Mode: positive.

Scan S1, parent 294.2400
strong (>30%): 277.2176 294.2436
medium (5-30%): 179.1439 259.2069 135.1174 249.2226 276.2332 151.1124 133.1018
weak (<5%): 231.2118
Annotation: Peaks explained: 277.2176 C18H29O2+, 179.1439 C12H19O+. Tentative composition C18H32NO2+. Confidence 0.80. Observed at 4.8 min.

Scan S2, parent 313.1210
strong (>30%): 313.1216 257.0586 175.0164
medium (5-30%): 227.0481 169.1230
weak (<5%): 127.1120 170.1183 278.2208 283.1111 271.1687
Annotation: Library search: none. Candidate ion formulas, none certain: C15H22O5P+ (score 0.39, explains 68%); C14H21N2O4S+ (score 0.11, explains 75%). Neutral losses: C4H8 to 257.0586. Observed at 4.8 min.

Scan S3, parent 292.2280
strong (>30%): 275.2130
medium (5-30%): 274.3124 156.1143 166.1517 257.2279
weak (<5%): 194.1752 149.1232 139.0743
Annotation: Tentative composition C18H30NO2+. Much of the strong signal is not assigned to this ion. Observed at 4.9 min.

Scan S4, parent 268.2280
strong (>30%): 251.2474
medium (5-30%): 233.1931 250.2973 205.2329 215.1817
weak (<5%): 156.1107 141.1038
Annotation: Ion formula C16H30NO2+; adduct and structure open. A better scan would help confirm this. Much of the strong signal is not assigned to this ion. Observed at 4.9 min.

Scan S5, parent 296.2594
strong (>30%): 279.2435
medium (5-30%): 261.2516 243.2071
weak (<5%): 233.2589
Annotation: Ion formula C18H34NO2+; adduct and structure open. A better scan would help confirm this. Much of the strong signal is not assigned to this ion. Observed at 4.9 min.

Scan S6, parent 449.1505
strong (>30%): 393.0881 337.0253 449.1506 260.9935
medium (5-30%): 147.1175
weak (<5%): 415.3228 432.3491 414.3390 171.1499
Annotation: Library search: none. No formula scored well. Neutral losses: C4H8 to 393.0881. Fragments with one fitting formula: 147.1175 C11H15+. Observed at 4.9 min.

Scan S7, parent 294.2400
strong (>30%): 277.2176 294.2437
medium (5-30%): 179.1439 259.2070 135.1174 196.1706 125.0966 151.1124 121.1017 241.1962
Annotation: Assigned ions: 277.2176 C18H29O2+, 259.2070 C18H27O+, 179.1439 C12H19O+. Tentative composition C18H32NO2+. Confidence 0.80. Observed at 5.0 min.

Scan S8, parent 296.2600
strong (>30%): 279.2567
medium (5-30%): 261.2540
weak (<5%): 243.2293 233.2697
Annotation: Tentative composition C18H34NO2+. Confidence 0.59. Observed at 5.1 min.

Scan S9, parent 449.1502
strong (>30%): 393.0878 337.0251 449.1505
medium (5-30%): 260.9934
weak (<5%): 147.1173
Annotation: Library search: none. Candidate ion formulas, none certain: C20H25N4O6S+ (score 0.12, explains 86%). Neutral losses: C4H8 to 393.0878. Observed at 5.1 min.

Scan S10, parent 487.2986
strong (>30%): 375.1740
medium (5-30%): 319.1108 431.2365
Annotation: Main product ions: 431.2365 C25H36O4P+, 375.1740 C21H28O4P+, 319.1108 C17H20O4P+. [M+H]+ of C29H43O4P; best candidate, uncertain: CC(C)(C)c1cc2c(c(C(C)(C)C)c1)OP(=O)(O)Oc1c(cc(C(C)(C)C)cc1C(C)(C)C)C2. Class: Organic phosphoric acids and derivatives. Confidence 0.54. Observed at 5.1 min.
Possible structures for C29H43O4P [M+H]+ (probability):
- CC(C)(C)c1cc2c(c(C(C)(C)C)c1)OP(=O)(O)Oc1c(cc(C(C)(C)C)cc1C(C)(C)C)C2, p=0.54
- CC(C)(C)c1ccc2c(C(C)(C)C)c1Cc1c(C(C)(C)C)ccc(c1C(C)(C)C)OP(=O)(O)O2, p=0.04
- COP1(=O)Oc2c(cc(C(C)(C)C)cc2C(C)(C)C)-c2cc(C(C)(C)C)cc(C(C)(C)C)c2O1, p=0.04
- CC(C)(C)c1cc2c(c(C(C)(C)C)c1)Cc1c(cc(C(C)(C)C)cc1C(C)(C)C)OP(=O)(O)O2, p=0.04
- none of these, p=0.34

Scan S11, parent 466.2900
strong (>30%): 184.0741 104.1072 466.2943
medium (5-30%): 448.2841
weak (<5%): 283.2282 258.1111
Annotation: Ion C22H45NO7P+, likely [M+H]+ of C22H44NO7P; structure open. Class: Glycerophospholipids. Confidence 0.91. Observed at 5.1 min.

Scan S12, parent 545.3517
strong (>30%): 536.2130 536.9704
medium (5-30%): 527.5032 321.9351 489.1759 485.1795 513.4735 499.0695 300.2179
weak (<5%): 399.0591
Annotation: Tentative composition C31H50N2O4P+. This ion alone may not settle the call. Much of the strong signal is not assigned to this ion. Observed at 5.1 min.

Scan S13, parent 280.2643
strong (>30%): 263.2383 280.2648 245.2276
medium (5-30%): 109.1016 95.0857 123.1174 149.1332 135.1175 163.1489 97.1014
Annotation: Main product ions: 263.2383 C18H31O+, 245.2276 C18H29+. A weak lead: FA 18:2 amide, C18H33NO, [M+H]+. Confidence 0.70. Observed at 5.1 min.

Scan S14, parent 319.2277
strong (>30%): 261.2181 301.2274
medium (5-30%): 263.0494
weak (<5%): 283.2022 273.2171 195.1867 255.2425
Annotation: Ion formula C20H31O3+; adduct and structure open. A better scan would help confirm this. Much of the strong signal is not assigned to this ion. Observed at 5.2 min.

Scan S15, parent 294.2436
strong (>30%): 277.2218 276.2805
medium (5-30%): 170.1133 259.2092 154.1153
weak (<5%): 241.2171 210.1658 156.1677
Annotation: Tentative composition C18H32NO2+. Much of the strong signal is not assigned to this ion. Observed at 5.2 min.

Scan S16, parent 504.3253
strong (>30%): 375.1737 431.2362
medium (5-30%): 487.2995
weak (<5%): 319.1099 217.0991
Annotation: Tentative composition C29H47NO4P+. Confidence 0.59. Observed at 5.2 min.
Possible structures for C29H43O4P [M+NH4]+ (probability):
- CC(C)(C)c1cc2c(c(C(C)(C)C)c1)OP(=O)(O)Oc1c(cc(C(C)(C)C)cc1C(C)(C)C)C2, p=0.47
- none of these, p=0.53

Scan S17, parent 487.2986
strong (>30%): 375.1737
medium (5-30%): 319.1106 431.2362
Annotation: Assigned ions: 431.2362 C25H36O4P+, 375.1737 C21H28O4P+, 319.1106 C17H20O4P+. [M+H]+ of C29H43O4P; best candidate, uncertain: CC(C)(C)c1cc2c(c(C(C)(C)C)c1)OP(=O)(O)Oc1c(cc(C(C)(C)C)cc1C(C)(C)C)C2. Class: Organic phosphoric acids and derivatives. Confidence 0.54. Observed at 5.2 min.
Possible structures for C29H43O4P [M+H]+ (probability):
- CC(C)(C)c1cc2c(c(C(C)(C)C)c1)OP(=O)(O)Oc1c(cc(C(C)(C)C)cc1C(C)(C)C)C2, p=0.54
- CC(C)(C)c1ccc2c(C(C)(C)C)c1Cc1c(C(C)(C)C)ccc(c1C(C)(C)C)OP(=O)(O)O2, p=0.04
- COP1(=O)Oc2c(cc(C(C)(C)C)cc2C(C)(C)C)-c2cc(C(C)(C)C)cc(C(C)(C)C)c2O1, p=0.04
- CC(C)(C)c1cc2c(c(C(C)(C)C)c1)Cc1c(cc(C(C)(C)C)cc1C(C)(C)C)OP(=O)(O)O2, p=0.04
- none of these, p=0.34

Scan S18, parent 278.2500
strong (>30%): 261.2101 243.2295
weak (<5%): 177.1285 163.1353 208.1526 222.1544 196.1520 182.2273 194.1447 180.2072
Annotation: Ion formula C18H32NO+; adduct and structure open. A better scan would help confirm this. Observed at 5.3 min.

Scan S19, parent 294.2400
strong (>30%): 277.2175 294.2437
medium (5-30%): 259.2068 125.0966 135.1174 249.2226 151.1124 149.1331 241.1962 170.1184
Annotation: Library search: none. No formula scored well. Observed at 5.3 min.

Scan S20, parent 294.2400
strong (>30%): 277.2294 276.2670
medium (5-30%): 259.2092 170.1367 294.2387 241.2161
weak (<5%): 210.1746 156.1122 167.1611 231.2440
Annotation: Tentative composition C16H33NNaO2+. This ion alone may not settle the call. Much of the strong signal is not assigned to this ion. Observed at 5.4 min.

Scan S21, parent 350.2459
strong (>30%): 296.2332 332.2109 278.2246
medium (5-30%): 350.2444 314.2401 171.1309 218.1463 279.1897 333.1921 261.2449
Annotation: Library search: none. Candidate ion formulas, none certain: C17H37NO4P+ (score 0.15, explains 72%). Observed at 5.4 min.

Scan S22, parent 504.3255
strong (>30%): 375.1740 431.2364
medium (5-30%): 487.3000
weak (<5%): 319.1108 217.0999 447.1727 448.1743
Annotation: Tentative composition C29H47NO4P+. Confidence 0.59. Observed at 5.4 min.
Possible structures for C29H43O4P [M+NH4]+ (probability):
- CC(C)(C)c1cc2c(c(C(C)(C)C)c1)OP(=O)(O)Oc1c(cc(C(C)(C)C)cc1C(C)(C)C)C2, p=0.47
- none of these, p=0.53

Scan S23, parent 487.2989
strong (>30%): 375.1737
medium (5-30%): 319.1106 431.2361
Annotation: Main product ions: 431.2361 C25H36O4P+, 375.1737 C21H28O4P+, 319.1106 C17H20O4P+. [M+H]+ of C29H43O4P; best candidate, uncertain: CC(C)(C)c1cc2c(c(C(C)(C)C)c1)OP(=O)(O)Oc1c(cc(C(C)(C)C)cc1C(C)(C)C)C2. Class: Organic phosphoric acids and derivatives. Confidence 0.54. Observed at 5.4 min.
Possible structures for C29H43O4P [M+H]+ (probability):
- CC(C)(C)c1cc2c(c(C(C)(C)C)c1)OP(=O)(O)Oc1c(cc(C(C)(C)C)cc1C(C)(C)C)C2, p=0.54
- CC(C)(C)c1ccc2c(C(C)(C)C)c1Cc1c(C(C)(C)C)ccc(c1C(C)(C)C)OP(=O)(O)O2, p=0.04
- COP1(=O)Oc2c(cc(C(C)(C)C)cc2C(C)(C)C)-c2cc(C(C)(C)C)cc(C(C)(C)C)c2O1, p=0.04
- CC(C)(C)c1cc2c(c(C(C)(C)C)c1)Cc1c(cc(C(C)(C)C)cc1C(C)(C)C)OP(=O)(O)O2, p=0.04
- none of these, p=0.34

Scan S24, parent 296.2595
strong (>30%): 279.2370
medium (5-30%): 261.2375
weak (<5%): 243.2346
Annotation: Ion formula C18H34NO2+; adduct and structure open. A better scan would help confirm this. Observed at 5.5 min.

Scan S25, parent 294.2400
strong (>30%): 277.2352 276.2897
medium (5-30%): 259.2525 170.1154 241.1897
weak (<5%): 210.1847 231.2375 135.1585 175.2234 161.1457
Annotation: Ion formula C16H33NNaO2+; adduct and structure open. This ion alone may not settle the call. Observed at 5.5 min.

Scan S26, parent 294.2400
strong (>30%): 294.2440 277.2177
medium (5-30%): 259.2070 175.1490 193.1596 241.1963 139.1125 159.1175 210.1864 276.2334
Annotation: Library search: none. No formula scored well. Observed at 5.7 min.

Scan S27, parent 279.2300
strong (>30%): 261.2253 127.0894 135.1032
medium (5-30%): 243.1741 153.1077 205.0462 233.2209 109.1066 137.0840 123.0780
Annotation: Ion formula C18H31O2+; adduct and structure open. A better scan would help confirm this. Much of the strong signal is not assigned to this ion. Observed at 5.7 min.

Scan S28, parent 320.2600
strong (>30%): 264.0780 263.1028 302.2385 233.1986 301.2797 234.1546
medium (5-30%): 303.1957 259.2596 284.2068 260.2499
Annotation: Tentative composition C20H34NO2+. This ion alone may not settle the call. Observed at 5.7 min.

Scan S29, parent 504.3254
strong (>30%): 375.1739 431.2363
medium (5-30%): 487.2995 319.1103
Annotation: Main product ions: 487.2995 C29H44O4P+, 431.2363 C25H36O4P+, 375.1739 C21H28O4P+, 319.1103 C17H20O4P+. Tentative composition C29H47NO4P+. Confidence 0.59. Observed at 5.7 min.
Possible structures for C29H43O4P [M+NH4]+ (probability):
- CC(C)(C)c1cc2c(c(C(C)(C)C)c1)OP(=O)(O)Oc1c(cc(C(C)(C)C)cc1C(C)(C)C)C2, p=0.47
- none of these, p=0.53

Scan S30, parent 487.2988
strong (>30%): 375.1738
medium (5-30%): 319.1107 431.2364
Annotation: Assigned ions: 431.2364 C25H36O4P+, 375.1738 C21H28O4P+, 319.1107 C17H20O4P+. [M+H]+ of C29H43O4P; best candidate, uncertain: CC(C)(C)c1cc2c(c(C(C)(C)C)c1)OP(=O)(O)Oc1c(cc(C(C)(C)C)cc1C(C)(C)C)C2. Class: Organic phosphoric acids and derivatives. Confidence 0.54. Observed at 5.7 min.
Possible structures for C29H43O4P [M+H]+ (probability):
- CC(C)(C)c1cc2c(c(C(C)(C)C)c1)OP(=O)(O)Oc1c(cc(C(C)(C)C)cc1C(C)(C)C)C2, p=0.54
- CC(C)(C)c1ccc2c(C(C)(C)C)c1Cc1c(C(C)(C)C)ccc(c1C(C)(C)C)OP(=O)(O)O2, p=0.04
- COP1(=O)Oc2c(cc(C(C)(C)C)cc2C(C)(C)C)-c2cc(C(C)(C)C)cc(C(C)(C)C)c2O1, p=0.04
- CC(C)(C)c1cc2c(c(C(C)(C)C)c1)Cc1c(cc(C(C)(C)C)cc1C(C)(C)C)OP(=O)(O)O2, p=0.04
- none of these, p=0.34

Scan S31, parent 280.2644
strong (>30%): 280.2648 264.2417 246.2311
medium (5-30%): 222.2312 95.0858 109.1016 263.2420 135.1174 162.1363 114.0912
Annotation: Ion formula C18H34NO+; adduct and structure open. A better scan would help confirm this. Much of the strong signal is not assigned to this ion. Observed at 5.8 min.

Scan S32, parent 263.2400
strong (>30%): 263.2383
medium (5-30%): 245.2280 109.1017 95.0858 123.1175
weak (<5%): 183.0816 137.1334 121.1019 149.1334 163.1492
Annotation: Ion C18H31O+, likely [M+H-H2O]+ of C18H32O2; structure open. Class: Fatty Acyls. Confidence 0.81. Observed at 5.8 min.

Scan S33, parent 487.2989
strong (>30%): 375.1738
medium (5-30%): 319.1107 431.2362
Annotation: Assigned ions: 431.2362 C25H36O4P+, 375.1738 C21H28O4P+, 319.1107 C17H20O4P+. [M+H]+ of C29H43O4P; best candidate, uncertain: CC(C)(C)c1cc2c(c(C(C)(C)C)c1)OP(=O)(O)Oc1c(cc(C(C)(C)C)cc1C(C)(C)C)C2. Class: Organic phosphoric acids and derivatives. Confidence 0.54. Observed at 5.9 min.
Possible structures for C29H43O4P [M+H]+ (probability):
- CC(C)(C)c1cc2c(c(C(C)(C)C)c1)OP(=O)(O)Oc1c(cc(C(C)(C)C)cc1C(C)(C)C)C2, p=0.54
- CC(C)(C)c1ccc2c(C(C)(C)C)c1Cc1c(C(C)(C)C)ccc(c1C(C)(C)C)OP(=O)(O)O2, p=0.04
- COP1(=O)Oc2c(cc(C(C)(C)C)cc2C(C)(C)C)-c2cc(C(C)(C)C)cc(C(C)(C)C)c2O1, p=0.04
- CC(C)(C)c1cc2c(c(C(C)(C)C)c1)Cc1c(cc(C(C)(C)C)cc1C(C)(C)C)OP(=O)(O)O2, p=0.04
- none of these, p=0.34

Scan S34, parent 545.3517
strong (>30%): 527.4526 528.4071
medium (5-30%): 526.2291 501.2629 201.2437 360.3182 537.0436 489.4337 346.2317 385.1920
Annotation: Tentative composition C31H50N2O4P+. This ion alone may not settle the call. Much of the strong signal is not assigned to this ion. Observed at 5.9 min.

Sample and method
Mass spectrometer: LTQ Velos ETD
Method: LC-MS/MS lipidomics, positive mode
Run type: pooled QC
Study: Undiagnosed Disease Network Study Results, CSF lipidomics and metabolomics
